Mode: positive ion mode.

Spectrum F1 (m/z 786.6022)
strong (>30%): 184.075
medium (5-30%): 146.977 162.918 166.058 185.075 186.085 200.955 242.914 340.881 511.117 523.360 561.548 590.521 [C34H73NO4P+] 600.501 603.527 621.972 637.082 656.156 658.722 705.997 712.549 723.973 724.509 726.504 727.013 741.005 784.644 786.601 [C44H85NO8P+ (precursor)]
ID: Ion formula probably C44H85NO8P+. Likely class: Glycerophospholipids. Estimated probability 0.74. tR 549 s.

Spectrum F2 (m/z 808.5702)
strong (>30%): 184.074
medium (5-30%): 146.985 [C4H4O4P+] 169.108 185.069 208.006 210.151 222.085 296.125 335.254 383.024 436.316 472.869 496.683 505.781 536.702 537.315 [C26H50O9P+] 560.639 569.328 596.713 603.535 [C39H71O4+] 607.525 625.510 627.521 636.776 648.617 659.162 750.519 808.571 [C42H83NO11P+ (precursor)]
ID: Ion formula probably C42H83NO11P+. Estimated probability 0.58. tR 721 s.
Possible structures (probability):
- 40% CCCCCCCCCCCCCCCC(=O)OCC(COP(=O)([O-])OCC[N+](C)(C)C)OC(=O)CCCCCCCC1OOC(CCCCCCCC)O1 as [M+H]+
- 3% CCCCCCCCCCCCCCCC(=O)OCC(COP(=O)(O)OCC[N+](C)(C)C)OC(=O)CCCCCCCC1OOOC1CCCCCCCC as [M]+
- 57% something else

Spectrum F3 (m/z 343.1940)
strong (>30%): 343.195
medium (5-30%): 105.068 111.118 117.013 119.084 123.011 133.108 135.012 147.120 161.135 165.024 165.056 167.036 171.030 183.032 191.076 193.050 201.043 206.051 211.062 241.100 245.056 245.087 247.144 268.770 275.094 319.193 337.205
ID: Small ions: 111.118 C8H15+. Formula: undetermined. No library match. tR 558 s.

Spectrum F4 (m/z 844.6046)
strong (>30%): 184.074 659.594 [C43H79O4+] 661.611 [C43H81O4+]
medium (5-30%): 95.087 109.096 112.055 123.121 135.118 [C10H15+] 141.163 [C10H21+] 151.149 [C11H19+] 156.015 185.074 265.246 268.140 [C10H22NO7+] 307.290 321.310 337.272 [C21H37O3+] 352.289 364.002 395.346 424.980 558.252 585.323 587.579 [C40H75O2+] 660.602 [C39H83NO4P+] 662.617 664.373 842.675
ID: Likely formula C46H86NO10P ([M+H]+, ion C46H87NO10P+). Likely class: Glycerophospholipids. Estimated probability 0.95. tR 725 s.

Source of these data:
Species: Homo sapiens
Mass spectrometer: maXis
Material: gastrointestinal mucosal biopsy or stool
Method: organic extract, maXis
Project: Human dataset
Keywords: Human, Gastrointestinal tract
Accession: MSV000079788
